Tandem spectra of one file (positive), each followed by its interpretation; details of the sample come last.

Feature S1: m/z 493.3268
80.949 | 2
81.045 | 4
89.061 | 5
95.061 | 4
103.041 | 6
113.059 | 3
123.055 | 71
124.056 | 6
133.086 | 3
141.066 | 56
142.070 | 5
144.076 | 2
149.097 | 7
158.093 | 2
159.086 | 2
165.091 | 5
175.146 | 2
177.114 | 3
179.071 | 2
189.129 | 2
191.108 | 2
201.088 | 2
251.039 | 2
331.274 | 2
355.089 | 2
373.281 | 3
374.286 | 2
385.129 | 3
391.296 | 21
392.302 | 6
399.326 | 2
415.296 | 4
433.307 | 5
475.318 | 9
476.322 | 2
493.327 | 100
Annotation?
Ion formula probably C27H45N2O6+. (p = 0.52). RT = 4.2 min.
Peaks:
m/z 81.045 C4H5N2+
m/z 95.061 C5H7N2+
m/z 123.055 C6H7N2O+
m/z 141.066 C6H9N2O2+
m/z 149.097 C10H13O+
m/z 165.091 C10H13O2+
m/z 391.296 C23H39N2O3+
m/z 415.296 C25H39N2O3+ (C2H6O3 lost)
m/z 433.307 C25H41N2O4+ (C2H4O2 lost)
m/z 475.318 C27H43N2O5+ (H2O lost)
m/z 493.327 C27H45N2O6+ precursor

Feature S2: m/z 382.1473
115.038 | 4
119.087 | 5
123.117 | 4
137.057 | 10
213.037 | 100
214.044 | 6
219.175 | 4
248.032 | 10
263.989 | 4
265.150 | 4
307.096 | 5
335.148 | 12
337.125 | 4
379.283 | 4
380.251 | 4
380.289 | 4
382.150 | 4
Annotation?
Ion formula probably C16H25NNaO8+. (p = 0.64). RT = 4.2 min.
Peaks:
m/z 115.038 C5H7O3+
m/z 119.087 C9H11+
m/z 123.117 C9H15+
m/z 137.057 C6H10NaO2+
m/z 213.037 C7H10NaO6+
m/z 382.150 C16H25NNaO8+ precursor

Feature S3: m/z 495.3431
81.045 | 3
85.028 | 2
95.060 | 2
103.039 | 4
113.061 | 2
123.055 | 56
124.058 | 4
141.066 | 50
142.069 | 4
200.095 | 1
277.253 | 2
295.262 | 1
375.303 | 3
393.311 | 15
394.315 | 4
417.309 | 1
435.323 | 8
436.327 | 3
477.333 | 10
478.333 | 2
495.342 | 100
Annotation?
Formula candidates: C27H47N2O6+ 0.86. If right, neutral C27H46N2O6, [M+H]+. If C27H47N2O6+: peaks explained: 477.333 C27H45N2O5+, 435.323 C25H43N2O4+, 393.311 C23H41N2O3+, 375.303 C23H39N2O2+, 141.066 C6H9N2O2+, 123.055 C6H7N2O+, 103.039 C4H7O3+, 85.028 C4H5O2+, 81.045 C4H5N2+. Mass differences fit H2O to 477.333, C2H4O2 to 435.323. RT = 4.5 min

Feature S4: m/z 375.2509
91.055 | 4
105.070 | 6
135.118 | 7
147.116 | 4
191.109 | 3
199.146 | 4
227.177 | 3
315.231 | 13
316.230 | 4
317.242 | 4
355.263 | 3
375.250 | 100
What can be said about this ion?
Ion formula probably C21H36NaO4+. (p = 0.50). RT = 4.5 min.
Peaks:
m/z 91.055 C7H7+
m/z 105.070 C8H9+
m/z 135.118 C10H15+
m/z 315.231 C19H32NaO2+ (C2H4O2 lost)
m/z 375.250 C21H36NaO4+ precursor

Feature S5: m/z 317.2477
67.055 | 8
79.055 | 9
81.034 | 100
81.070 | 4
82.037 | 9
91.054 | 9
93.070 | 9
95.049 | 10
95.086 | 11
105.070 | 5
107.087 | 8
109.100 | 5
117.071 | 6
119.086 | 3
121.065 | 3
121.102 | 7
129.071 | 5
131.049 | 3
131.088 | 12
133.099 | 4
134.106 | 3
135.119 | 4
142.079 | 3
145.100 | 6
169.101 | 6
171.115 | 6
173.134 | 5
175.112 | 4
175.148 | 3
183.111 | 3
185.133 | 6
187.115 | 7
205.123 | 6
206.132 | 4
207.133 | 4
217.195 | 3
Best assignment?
Ion C21H33O2+, likely [M+H]+ of C21H32O2; structure open. (p = 0.82). RT = 4.7 min.
Peaks:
m/z 67.055 C5H7+
m/z 79.055 C6H7+
m/z 81.034 C5H5O+
m/z 91.054 C7H7+
m/z 93.070 C7H9+
m/z 95.049 C6H7O+
m/z 95.086 C7H11+
m/z 105.070 C8H9+
m/z 107.087 C8H11+
m/z 117.071 C9H9+
m/z 121.102 C9H13+
m/z 129.071 C10H9+
m/z 169.101 C13H13+
m/z 175.112 C12H15O+
m/z 185.133 C14H17+
m/z 205.123 C13H17O2+

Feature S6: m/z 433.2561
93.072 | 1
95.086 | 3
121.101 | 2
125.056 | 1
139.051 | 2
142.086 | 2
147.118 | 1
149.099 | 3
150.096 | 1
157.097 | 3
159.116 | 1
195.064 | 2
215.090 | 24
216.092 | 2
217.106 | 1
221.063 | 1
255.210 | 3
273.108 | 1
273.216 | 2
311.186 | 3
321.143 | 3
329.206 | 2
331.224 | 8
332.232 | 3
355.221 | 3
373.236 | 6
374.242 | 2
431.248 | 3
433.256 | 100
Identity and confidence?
Ion formula probably C23H38NaO6+. (p = 0.54). RT = 4.8 min.
Peaks:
m/z 95.086 C7H11+
m/z 121.101 C9H13+
m/z 147.118 C11H15+
m/z 195.064 C8H12NaO4+
m/z 215.090 C8H16NaO5+
m/z 311.186 C17H27O5+
m/z 331.224 C19H32NaO3+
m/z 373.236 C21H34NaO4+ (C2H4O2 lost)

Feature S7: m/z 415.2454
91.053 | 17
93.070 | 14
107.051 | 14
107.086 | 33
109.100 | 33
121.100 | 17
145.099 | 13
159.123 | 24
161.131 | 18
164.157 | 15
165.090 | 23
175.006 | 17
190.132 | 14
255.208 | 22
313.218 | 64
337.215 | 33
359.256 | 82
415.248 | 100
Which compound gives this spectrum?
Formula candidates: C23H36NaO5+ 0.22. Fragments with one fitting formula: 107.086 C8H11+, 93.070 C7H9+. RT = 5.0 min

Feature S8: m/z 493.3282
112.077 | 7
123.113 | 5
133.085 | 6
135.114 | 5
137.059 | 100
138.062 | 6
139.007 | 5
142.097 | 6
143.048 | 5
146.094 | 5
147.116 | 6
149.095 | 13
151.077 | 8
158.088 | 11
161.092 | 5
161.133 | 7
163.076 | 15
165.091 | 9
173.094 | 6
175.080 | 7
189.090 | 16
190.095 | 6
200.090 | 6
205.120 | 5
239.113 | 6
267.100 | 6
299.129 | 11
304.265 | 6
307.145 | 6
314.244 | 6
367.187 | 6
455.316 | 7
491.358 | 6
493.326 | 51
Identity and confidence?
Likely enoxolone, CC1(C(=O)O)CCC2(C)CCC3(C)C(=CC(=O)C4C5(C)CCC(O)C(C)(C)C5CCC43C)C2C1 (C30H46O4, [M+Na]+). Another ion of the same compound would help confirm this. (p = 0.80). RT = 5.3 min.
Peaks:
m/z 137.059 C8H9O2+
m/z 143.048 C8H8NaO+
m/z 147.116 C11H15+
m/z 149.095 C8H14NaO+
m/z 161.133 C12H17+
m/z 163.076 C10H11O2+
m/z 165.091 C10H13O2+
m/z 173.094 C10H14NaO+
m/z 189.090 C10H14NaO2+
m/z 205.120 C11H18NaO2+
m/z 267.100 C15H16NaO3+
m/z 367.187 C21H28NaO4+
m/z 493.326 C30H46NaO4+ precursor
